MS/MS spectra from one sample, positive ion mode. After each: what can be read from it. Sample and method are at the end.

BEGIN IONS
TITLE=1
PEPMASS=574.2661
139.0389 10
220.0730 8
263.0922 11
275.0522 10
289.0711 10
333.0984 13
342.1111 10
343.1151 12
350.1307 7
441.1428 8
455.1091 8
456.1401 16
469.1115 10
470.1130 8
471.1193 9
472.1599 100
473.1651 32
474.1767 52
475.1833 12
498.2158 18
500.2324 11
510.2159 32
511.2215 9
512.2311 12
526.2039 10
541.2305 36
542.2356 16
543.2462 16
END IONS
Tentative formulas, best first: C30H40NO10+, score 0.18. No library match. RT 3.7 min.

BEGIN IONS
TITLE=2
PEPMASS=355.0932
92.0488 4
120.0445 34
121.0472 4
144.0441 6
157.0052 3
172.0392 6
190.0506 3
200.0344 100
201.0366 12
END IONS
C18H15N2O6+; most likely C18H14N2O6 as [M+H]+. No structure assigned. Likely class: Benzene and substituted derivatives. RT 3.9 min.
Assigned peaks: 200.0344 = C11H6NO3+; 172.0392 = C10H6NO2+; 144.0441 = C9H6NO+; 120.0445 = C7H6NO+
Possible structures for C18H14N2O6 [M+H]+ (probability): O=C(C=CC(=O)Nc1ccccc1C(=O)O)Nc1ccccc1C(=O)O (0.39); O=C(O)C=CC(=O)Nc1ccccc1C(=O)Nc1cccc(C(=O)O)c1 (0.17); O=C(O)c1ccccc1C(=O)NC=CNC(=O)c1ccccc1C(=O)O (0.04); none of these (0.40)

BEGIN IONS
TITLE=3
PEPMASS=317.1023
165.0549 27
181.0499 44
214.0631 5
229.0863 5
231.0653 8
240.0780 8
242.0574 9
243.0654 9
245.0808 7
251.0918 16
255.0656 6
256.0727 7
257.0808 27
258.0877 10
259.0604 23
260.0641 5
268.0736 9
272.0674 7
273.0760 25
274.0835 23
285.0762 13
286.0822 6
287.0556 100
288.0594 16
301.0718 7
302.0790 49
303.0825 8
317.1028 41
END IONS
C17H17O6+; most likely C17H16O6 as [M+H]+. No structure assigned. RT 3.8 min.
Assigned peaks: 317.1028 = C17H17O6+ (precursor); 301.0718 = C16H13O6+ (loss of CH4); 287.0556 = C15H11O6+ (loss of C2H6); 285.0762 = C16H13O5+ (loss of CH4O); 273.0760 = C15H13O5+ (loss of C2H4O); 259.0604 = C14H11O5+ (loss of C3H6O); 257.0808 = C15H13O4+ (loss of C2H4O2); 255.0656 = C15H11O4+ (loss of C2H6O2); 251.0918 = C13H15O5+ (loss of C4H2O); 245.0808 = C14H13O4+ (loss of C3H4O2); 243.0654 = C14H11O4+ (loss of C3H6O2); 231.0653 = C13H11O4+ (loss of C4H6O2); 229.0863 = C14H13O3+ (loss of C3H4O3); 181.0499 = C9H9O4+; 165.0549 = C9H9O3+
Possible structures for C17H16O6 [M+H]+ (probability): Dechlorodehydrogriseofulvin, COC1=CC(=O)C=C(C)C12Oc1cc(OC)cc(OC)c1C2=O (0.11); none of these (0.89)

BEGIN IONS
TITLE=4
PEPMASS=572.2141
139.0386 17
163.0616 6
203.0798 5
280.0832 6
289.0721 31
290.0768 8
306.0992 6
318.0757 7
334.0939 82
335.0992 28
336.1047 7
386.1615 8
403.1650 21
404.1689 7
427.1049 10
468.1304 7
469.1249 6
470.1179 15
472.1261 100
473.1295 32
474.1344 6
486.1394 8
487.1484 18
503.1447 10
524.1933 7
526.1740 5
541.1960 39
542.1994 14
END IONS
Tentative formulas, best first: C29H34NO11+, score 0.19. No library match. RT 3.4 min.

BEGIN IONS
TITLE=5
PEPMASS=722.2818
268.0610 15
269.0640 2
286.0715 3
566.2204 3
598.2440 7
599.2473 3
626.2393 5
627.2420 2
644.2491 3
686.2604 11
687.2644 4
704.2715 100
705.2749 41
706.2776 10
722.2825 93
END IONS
Neutral losses: H2O to 704.2715, 2 H2O to 686.2604. Tentative formulas, best first: C38H44NO13+, score 0.76. Top candidate: [M+H]+ of C38H43NO13. Under C38H44NO13+: peaks explained: 704.2715 C38H42NO12+, 686.2604 C38H40NO11+, 626.2393 C36H36NO9+, 598.2440 C35H36NO8+, 268.0610 C15H10NO4+. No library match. RT 3.6 min.

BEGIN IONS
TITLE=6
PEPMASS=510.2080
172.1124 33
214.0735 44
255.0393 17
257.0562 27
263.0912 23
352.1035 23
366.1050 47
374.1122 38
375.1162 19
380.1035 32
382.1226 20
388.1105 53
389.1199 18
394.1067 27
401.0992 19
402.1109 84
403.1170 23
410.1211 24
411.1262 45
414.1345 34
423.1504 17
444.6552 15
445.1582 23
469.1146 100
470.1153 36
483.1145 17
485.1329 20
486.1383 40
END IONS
Fragments with one fitting formula: 172.1124 C12H14N+. Formula: undetermined. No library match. RT 3.9 min.

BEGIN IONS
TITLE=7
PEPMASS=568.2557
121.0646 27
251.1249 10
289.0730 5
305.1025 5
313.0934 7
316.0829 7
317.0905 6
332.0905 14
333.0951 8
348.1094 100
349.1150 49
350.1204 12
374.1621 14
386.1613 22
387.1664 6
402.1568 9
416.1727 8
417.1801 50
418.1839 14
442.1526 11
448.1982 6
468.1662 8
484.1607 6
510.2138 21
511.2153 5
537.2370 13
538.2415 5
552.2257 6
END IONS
Best ion formula, uncertain: C30H33F3N5O3+. RT 3.8 min.
Assigned peaks: 552.2257 = C29H29F3N5O3+ (loss of CH4); 510.2138 = C27H27F3N5O2+ (loss of C3H6O); 484.1607 = C24H21F3N5O3+ (loss of C6H12); 442.1526 = C27H19F3N3+; 121.0646 = C8H9O+
Possible structures for C30H32F3N5O3 [M+H]+ (probability): COc1ccc(Cc2n[nH]nc2C(NC(=O)Cc2ccc(C(C)(C)C)cc2)c2ccc(OCC(F)(F)F)cn2)cc1 (0.20); COc1ccc(Cn2cc(C(NC(=O)Cc3ccc(C(C)(C)C)cc3)c3ccc(OCC(F)(F)F)cn3)nn2)cc1 (0.06); none of these (0.74)

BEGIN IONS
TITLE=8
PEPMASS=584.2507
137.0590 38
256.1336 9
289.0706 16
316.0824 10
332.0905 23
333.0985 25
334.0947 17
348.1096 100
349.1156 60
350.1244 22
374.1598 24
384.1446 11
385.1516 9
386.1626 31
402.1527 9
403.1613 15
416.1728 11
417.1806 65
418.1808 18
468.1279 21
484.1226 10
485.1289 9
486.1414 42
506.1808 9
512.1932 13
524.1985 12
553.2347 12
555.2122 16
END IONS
Tentative formulas, best first: C31H38NO10+, score 0.18. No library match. RT 3.7 min.

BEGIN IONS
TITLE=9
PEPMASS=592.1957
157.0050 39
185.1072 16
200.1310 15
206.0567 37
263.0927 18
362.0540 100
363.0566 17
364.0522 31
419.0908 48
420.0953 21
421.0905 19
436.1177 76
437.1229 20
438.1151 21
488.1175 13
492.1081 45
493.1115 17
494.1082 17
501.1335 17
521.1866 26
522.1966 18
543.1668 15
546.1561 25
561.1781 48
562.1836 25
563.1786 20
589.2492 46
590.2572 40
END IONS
Neutral losses: CH2O to 562.1836, C2H6O to 546.1561, C3H9NO2 to 501.1335. Formula: undetermined. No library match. RT 3.6 min.

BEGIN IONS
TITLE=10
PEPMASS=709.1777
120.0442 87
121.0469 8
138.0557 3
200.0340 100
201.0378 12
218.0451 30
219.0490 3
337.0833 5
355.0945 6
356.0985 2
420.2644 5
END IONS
Best ion formula, uncertain: C36H29N4O12+. This ion alone may not settle the call. RT 3.9 min.
Assigned peaks: 218.0451 = C11H8NO4+; 200.0340 = C11H6NO3+; 120.0442 = C7H6NO+

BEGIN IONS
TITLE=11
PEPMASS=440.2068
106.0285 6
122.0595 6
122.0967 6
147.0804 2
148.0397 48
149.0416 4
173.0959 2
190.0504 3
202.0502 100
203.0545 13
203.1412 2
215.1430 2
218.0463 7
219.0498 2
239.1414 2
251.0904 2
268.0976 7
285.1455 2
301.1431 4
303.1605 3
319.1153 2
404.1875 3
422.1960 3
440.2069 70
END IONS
C25H30NO6+; most likely C25H29NO6 as [M+H]+. No structure assigned. RT 3.8 min.
Assigned peaks: 440.2069 = C25H30NO6+ (precursor); 268.0976 = C16H14NO3+; 218.0463 = C11H8NO4+; 202.0502 = C11H8NO3+; 148.0397 = C8H6NO2+; 122.0967 = C8H12N+; 122.0595 = C7H8NO+; 106.0285 = C6H4NO+

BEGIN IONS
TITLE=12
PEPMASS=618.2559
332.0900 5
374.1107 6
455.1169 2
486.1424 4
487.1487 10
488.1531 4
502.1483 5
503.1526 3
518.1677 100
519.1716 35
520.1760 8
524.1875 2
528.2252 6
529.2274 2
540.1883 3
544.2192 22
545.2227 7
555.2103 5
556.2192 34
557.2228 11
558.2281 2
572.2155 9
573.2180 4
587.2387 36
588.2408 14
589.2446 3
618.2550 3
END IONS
Tentative formulas, best first: C31H40NO12+, score 0.16. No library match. RT 3.7 min.

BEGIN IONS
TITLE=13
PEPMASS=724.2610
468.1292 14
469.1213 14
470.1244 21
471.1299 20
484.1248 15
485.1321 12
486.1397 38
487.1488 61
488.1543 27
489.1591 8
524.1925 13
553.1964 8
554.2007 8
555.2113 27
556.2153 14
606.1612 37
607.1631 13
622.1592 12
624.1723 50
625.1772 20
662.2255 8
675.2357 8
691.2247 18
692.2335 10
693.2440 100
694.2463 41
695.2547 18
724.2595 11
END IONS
Neutral losses: CH4O to 692.2335. Tentative formulas, best first: C37H42NO14+, score 0.10. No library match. RT 3.5 min.

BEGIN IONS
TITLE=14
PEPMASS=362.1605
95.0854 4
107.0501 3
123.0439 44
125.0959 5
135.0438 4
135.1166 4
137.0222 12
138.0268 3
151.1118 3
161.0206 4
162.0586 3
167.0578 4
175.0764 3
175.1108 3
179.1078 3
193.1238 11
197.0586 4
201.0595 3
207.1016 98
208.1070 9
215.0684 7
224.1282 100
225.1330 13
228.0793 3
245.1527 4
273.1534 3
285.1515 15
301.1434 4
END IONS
C19H24NO6+; most likely C19H23NO6 as [M+H]+. No structure assigned. RT 3.8 min.
Assigned peaks: 301.1434 = C18H21O4+ (loss of CH3NO2); 245.1527 = C16H21O2+; 224.1282 = C12H18NO3+; 207.1016 = C12H15O3+; 197.0586 = C13H9O2+; 193.1238 = C12H17O2+; 137.0222 = C7H5O3+; 135.1166 = C10H15+; 125.0959 = C8H13O+

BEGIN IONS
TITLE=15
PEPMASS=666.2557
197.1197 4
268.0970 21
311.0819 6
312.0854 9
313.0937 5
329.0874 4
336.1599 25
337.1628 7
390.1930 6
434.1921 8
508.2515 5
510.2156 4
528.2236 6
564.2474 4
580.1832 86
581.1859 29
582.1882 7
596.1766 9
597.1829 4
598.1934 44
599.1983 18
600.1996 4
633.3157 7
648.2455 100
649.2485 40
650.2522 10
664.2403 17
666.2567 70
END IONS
Neutral losses: H2O to 648.2455, C5H8 to 598.1934. Tentative formulas, best first: C35H40NO12+, score 0.59; C28H45NO15P+, score 0.15. Under C35H40NO12+: fragments: 648.2455 C35H38NO11+, 598.1934 C30H32NO12+, 596.1766 C30H30NO12+, 580.1832 C30H30NO11+, 528.2236 C28H34NO9+, 390.1930 C21H28NO6+, 336.1599 C21H22NO3+, 313.0937 C14H17O8+, 312.0854 C17H14NO5+, 268.0970 C16H14NO3+. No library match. RT 3.7 min.

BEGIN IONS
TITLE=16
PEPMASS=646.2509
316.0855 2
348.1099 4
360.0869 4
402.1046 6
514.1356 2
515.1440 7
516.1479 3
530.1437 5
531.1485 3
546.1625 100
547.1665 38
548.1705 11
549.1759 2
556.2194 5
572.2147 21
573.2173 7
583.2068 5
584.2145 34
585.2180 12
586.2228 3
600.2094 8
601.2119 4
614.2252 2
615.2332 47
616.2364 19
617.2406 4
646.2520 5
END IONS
Tentative formulas, best first: C32H40NO13+, score 0.15. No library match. RT 3.5 min.

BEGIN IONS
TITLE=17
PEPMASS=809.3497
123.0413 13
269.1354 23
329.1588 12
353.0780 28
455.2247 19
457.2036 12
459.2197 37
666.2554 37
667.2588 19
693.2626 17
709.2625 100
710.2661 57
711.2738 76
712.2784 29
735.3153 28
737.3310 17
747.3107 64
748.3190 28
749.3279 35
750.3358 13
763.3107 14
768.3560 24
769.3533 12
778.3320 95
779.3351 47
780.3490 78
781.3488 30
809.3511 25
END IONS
Neutral losses: C2H6O to 763.3107, C2H4O2 to 749.3279. Formula: undetermined. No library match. RT 4.0 min.

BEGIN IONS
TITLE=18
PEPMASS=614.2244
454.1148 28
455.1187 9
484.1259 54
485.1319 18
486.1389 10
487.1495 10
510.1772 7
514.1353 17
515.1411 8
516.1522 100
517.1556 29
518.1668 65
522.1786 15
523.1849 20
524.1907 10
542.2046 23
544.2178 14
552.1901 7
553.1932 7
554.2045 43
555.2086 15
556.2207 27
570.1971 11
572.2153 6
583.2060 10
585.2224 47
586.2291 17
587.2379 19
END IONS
Neutral losses: CO to 586.2291, C2H4O2 to 554.2045. Tentative formulas, best first: C31H36NO12+, score 0.15. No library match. RT 3.7 min.

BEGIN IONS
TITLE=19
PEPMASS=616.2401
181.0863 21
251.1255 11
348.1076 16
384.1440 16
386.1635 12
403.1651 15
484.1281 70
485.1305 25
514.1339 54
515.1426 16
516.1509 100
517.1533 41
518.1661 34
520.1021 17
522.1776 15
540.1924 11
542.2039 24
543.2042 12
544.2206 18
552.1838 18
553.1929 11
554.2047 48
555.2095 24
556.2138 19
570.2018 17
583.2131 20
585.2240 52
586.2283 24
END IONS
Neutral losses: C2H6O to 570.2018. Tentative formulas, best first: C31H38NO12+, score 0.14. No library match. RT 3.7 min.

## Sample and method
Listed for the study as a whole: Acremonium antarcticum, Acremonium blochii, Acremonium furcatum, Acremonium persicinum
Acquired on: impact HD
Preparation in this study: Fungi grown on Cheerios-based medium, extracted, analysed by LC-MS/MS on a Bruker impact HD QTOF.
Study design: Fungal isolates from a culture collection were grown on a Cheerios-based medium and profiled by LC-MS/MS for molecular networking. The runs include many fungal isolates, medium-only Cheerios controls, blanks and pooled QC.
Medium: Cheerios-based medium
Method: LC-MS/MS, Bruker impact HD
Title: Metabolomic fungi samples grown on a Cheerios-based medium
Keywords: Metabolomic, fungi, Microbes, Cheerios
